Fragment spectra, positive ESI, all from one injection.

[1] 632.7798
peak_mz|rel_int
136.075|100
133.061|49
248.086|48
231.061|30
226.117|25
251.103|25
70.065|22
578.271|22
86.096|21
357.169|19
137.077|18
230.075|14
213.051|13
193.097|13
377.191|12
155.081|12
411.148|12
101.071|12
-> Small ions: 101.071 C4H9N2O+, 86.096 C5H12N+, 70.065 C4H8N+. Commonly read as 86.096 (leucine or isoleucine immonium), 70.065 (proline immonium), though other structures fit. Formula: undetermined. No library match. RT 3.1 min.

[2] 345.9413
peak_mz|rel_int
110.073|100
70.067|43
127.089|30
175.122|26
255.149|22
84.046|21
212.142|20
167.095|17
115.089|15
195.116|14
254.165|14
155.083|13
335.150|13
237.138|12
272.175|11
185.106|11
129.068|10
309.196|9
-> Small ions: 127.089 C6H11N2O+, 115.089 C5H11N2O+, 84.046 C4H6NO+, 70.067 C4H8N+. Commonly read as 84.046 (glutamate or glutamine fragment), 70.067 (proline immonium), though other structures fit. Formula: undetermined. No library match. RT 2.4 min.

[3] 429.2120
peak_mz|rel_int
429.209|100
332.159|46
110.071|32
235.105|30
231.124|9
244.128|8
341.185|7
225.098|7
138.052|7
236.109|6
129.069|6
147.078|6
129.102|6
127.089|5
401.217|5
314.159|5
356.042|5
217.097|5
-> Likely formula C20H30N4O5 ([M+Na]+, ion C20H30N4NaO5+). A better scan would help confirm this. RT 1.4 min.
Annotated peaks: m/z 429.209 C20H30N4NaO5+ (precursor); m/z 401.217 C19H30N4NaO4+; m/z 129.102 C6H13N2O+; m/z 110.071 C5H8N3+
Candidates for C20H30N4O5 [M+Na]+, with the chance of each: O=C(O)C1CCCN1C(=O)C1CCCN1C(=O)C1CCCN1C(=O)C1CCCN1 (in silico), p=0.14; O=C(OC(=O)C1CCCN1C(=O)C1CCCN1)C1CCCN1C(=O)C1CCCN1, p=0.07; something else, p=0.79

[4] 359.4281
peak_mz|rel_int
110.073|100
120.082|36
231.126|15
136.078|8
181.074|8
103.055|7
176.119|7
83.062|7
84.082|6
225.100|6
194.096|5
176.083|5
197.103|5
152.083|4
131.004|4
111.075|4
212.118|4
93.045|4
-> Small ions: 84.082 C5H10N+, 83.062 C4H7N2+. Formula: undetermined. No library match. RT 2.2 min.

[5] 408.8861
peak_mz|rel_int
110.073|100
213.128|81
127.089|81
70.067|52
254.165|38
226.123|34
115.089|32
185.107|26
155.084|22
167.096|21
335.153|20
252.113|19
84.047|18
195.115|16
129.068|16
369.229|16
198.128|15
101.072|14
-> Small ions: 101.072 C4H9N2O+, 70.067 C4H8N+. Commonly read as 70.067 (proline immonium), though other structures fit. Formula: undetermined. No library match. RT 2.6 min.

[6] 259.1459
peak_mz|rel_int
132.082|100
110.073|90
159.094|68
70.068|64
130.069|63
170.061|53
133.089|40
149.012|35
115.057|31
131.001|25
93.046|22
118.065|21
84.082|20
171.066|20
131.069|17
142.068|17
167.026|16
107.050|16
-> Small ions: 84.082 C5H10N+. Commonly read as 84.082 (lysine or pipecolate immonium), though other structures fit. Formula candidates: C12H23N2O2S+ (score 0.09, explains 67%). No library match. RT 2.4 min.

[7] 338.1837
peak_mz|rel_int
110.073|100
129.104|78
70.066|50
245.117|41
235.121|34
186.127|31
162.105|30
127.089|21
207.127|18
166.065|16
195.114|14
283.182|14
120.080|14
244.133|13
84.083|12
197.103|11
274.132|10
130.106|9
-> Small ions: 129.104 C6H13N2O+, 84.083 C5H10N+, 70.066 C4H8N+. Commonly read as 70.066 (proline immonium), though other structures fit. Formula candidates: C20H24N3O2+ (score 0.09, explains 89%). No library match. RT 2.4 min.

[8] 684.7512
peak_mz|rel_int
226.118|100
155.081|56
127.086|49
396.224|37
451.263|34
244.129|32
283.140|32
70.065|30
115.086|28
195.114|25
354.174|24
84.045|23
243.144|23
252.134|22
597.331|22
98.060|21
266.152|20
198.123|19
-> Small ions: 115.086 C5H11N2O+, 84.045 C4H6NO+, 70.065 C4H8N+. Commonly read as 84.045 (glutamate or glutamine fragment), 70.065 (proline immonium), though other structures fit. Formula: undetermined. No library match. RT 3.1 min.

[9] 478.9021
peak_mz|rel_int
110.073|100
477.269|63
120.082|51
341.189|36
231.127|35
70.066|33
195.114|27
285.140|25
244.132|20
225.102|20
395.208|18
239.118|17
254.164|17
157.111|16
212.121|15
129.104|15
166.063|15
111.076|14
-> Small ions: 70.066 C4H8N+. Commonly read as 70.066 (proline immonium), though other structures fit. Formula: undetermined. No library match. RT 2.3 min.

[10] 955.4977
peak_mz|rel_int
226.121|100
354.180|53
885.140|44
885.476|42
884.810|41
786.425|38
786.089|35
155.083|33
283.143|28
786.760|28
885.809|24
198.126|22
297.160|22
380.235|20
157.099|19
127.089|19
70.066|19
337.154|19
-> Small ions: 127.089 C6H11N2O+, 70.066 C4H8N+. Commonly read as 70.066 (proline immonium), though other structures fit. Formula: undetermined. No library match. RT 3.0 min.

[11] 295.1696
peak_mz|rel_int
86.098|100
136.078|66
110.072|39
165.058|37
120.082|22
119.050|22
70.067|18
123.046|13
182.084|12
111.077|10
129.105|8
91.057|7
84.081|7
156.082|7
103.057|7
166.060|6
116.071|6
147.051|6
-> Small ions: 116.071 C5H10NO2+, 86.098 C5H12N+, 84.081 C5H10N+. Commonly read as 86.098 (leucine or isoleucine immonium), though other structures fit. Formula: undetermined. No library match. RT 2.4 min.

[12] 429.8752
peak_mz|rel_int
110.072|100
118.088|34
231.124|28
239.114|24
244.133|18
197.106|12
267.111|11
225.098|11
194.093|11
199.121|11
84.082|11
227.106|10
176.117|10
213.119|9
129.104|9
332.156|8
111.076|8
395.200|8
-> Small ions: 118.088 C5H12NO2+, 84.082 C5H10N+. Formula: undetermined. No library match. RT 0.7 min.

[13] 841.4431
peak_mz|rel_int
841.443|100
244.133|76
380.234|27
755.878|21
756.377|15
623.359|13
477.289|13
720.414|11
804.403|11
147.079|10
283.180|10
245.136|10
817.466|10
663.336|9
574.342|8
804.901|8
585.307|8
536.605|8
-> Formula: undetermined. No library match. RT 2.7 min.

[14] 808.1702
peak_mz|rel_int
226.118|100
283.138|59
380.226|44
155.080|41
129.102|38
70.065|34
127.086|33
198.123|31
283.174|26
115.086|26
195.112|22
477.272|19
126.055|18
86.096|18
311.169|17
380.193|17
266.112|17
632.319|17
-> Small ions: 115.086 C5H11N2O+, 86.096 C5H12N+, 70.065 C4H8N+. Commonly read as 86.096 (leucine or isoleucine immonium), 70.065 (proline immonium), though other structures fit. Formula: undetermined. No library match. RT 3.3 min.

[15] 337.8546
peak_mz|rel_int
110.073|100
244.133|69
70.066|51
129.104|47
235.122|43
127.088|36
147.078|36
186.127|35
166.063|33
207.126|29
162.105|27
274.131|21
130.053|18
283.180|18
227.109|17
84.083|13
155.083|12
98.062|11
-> Small ions: 70.066 C4H8N+. Commonly read as 70.066 (proline immonium), though other structures fit. Formula: undetermined. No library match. RT 2.3 min.

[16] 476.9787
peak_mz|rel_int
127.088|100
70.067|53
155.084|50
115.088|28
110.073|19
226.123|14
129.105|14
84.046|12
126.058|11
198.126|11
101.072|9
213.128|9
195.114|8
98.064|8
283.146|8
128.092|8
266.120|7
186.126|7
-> Small ions: 115.088 C5H11N2O+, 101.072 C4H9N2O+, 84.046 C4H6NO+, 70.067 C4H8N+. Commonly read as 70.067 (proline immonium), though other structures fit. Formula: undetermined. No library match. RT 2.7 min.

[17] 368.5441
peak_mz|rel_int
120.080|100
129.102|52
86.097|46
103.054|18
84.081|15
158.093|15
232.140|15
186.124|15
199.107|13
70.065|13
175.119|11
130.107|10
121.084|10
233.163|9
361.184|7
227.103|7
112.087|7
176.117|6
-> Small ions: 86.097 C5H12N+, 84.081 C5H10N+, 70.065 C4H8N+. Commonly read as 86.097 (leucine or isoleucine immonium), 84.081 (lysine or pipecolate immonium), though other structures fit. Formula: undetermined. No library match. RT 3.1 min.

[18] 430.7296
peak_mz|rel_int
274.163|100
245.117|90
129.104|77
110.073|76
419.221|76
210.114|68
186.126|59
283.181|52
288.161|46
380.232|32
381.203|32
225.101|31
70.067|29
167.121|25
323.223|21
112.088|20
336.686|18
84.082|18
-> Small ions: 84.082 C5H10N+, 70.067 C4H8N+. Commonly read as 84.082 (lysine or pipecolate immonium), 70.067 (proline immonium), though other structures fit. Formula: undetermined. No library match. RT 2.4 min.

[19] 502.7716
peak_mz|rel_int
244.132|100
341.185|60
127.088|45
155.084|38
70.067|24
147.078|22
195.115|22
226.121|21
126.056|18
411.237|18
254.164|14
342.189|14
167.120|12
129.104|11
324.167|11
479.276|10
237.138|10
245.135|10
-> Small ions: 129.104 C6H13N2O+, 127.088 C6H11N2O+, 70.067 C4H8N+. Commonly read as 70.067 (proline immonium), though other structures fit. Formula: undetermined. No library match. RT 2.3 min.

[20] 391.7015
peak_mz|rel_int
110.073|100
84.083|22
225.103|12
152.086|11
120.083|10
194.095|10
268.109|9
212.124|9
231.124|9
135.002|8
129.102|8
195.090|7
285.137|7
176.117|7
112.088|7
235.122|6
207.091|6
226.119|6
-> Small ions: 84.083 C5H10N+. Commonly read as 84.083 (lysine or pipecolate immonium), though other structures fit. Formula: undetermined. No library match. RT 2.2 min.

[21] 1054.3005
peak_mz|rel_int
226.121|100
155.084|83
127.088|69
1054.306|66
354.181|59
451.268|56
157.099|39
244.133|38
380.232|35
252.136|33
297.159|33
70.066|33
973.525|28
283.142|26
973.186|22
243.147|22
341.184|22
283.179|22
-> Small ions: 70.066 C4H8N+. Commonly read as 70.066 (proline immonium), though other structures fit. Formula: undetermined. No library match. RT 3.0 min.

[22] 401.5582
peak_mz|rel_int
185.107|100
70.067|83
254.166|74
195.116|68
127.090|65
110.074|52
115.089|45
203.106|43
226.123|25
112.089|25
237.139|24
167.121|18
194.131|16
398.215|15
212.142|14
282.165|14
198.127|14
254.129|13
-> Small ions: 115.089 C5H11N2O+, 70.067 C4H8N+. Commonly read as 70.067 (proline immonium), though other structures fit. Formula: undetermined. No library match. RT 2.6 min.

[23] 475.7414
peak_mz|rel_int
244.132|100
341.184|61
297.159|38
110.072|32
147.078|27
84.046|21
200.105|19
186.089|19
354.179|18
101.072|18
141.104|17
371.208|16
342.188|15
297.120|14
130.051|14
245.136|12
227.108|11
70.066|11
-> Small ions: 101.072 C4H9N2O+, 84.046 C4H6NO+, 70.066 C4H8N+. Commonly read as 84.046 (glutamate or glutamine fragment), though other structures fit. Formula: undetermined. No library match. RT 2.2 min.

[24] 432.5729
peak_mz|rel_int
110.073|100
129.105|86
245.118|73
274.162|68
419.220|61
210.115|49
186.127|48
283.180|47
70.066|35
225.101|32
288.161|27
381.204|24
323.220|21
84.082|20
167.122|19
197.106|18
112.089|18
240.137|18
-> Small ions: 84.082 C5H10N+, 70.066 C4H8N+. Commonly read as 84.082 (lysine or pipecolate immonium), 70.066 (proline immonium), though other structures fit. Formula: undetermined. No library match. RT 2.5 min.

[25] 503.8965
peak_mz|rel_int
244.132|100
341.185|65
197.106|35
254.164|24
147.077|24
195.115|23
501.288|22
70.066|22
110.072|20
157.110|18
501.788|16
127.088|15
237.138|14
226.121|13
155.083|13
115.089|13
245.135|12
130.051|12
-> Small ions: 115.089 C5H11N2O+, 70.066 C4H8N+. Commonly read as 70.066 (proline immonium), though other structures fit. Formula: undetermined. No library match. RT 2.3 min.

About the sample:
Species: Homo sapiens
Acquired on: maXis
Sample metadata: extract: methanol; time: time point 6; material: saliva
Data set: SEED - Saliva Metabolomics
Repository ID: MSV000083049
